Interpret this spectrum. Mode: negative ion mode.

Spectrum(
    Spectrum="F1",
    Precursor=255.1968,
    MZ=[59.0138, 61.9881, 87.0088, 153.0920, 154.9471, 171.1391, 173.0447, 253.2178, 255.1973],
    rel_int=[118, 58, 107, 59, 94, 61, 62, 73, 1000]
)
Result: Ion formula probably C15H27O3-. This scan alone may not settle the call. The spectrum may be mixed. Eluted at 12.5 min. Collision energy 30.
Peak assignments: 59.0138 C2H3O2- | 87.0088 C3H3O3- | 153.0920 C9H13O2- | 171.1391 C10H19O2- | 255.1973 precursor

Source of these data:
Sample origin: Homo sapiens
Instrument: Thermo Q Exactive Orbitrap
Study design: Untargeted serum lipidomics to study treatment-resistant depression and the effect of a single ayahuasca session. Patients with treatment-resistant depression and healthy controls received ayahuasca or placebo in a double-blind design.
Run details: treatment: ayahuasca; clinical group: treatment-resistant depression; material: blood serum; chromatography: Reversed phase; ACQUITY UPLC BEH C18 (50 x 2.1 mm, 1.7 µm); sample source: Blood serum
Study: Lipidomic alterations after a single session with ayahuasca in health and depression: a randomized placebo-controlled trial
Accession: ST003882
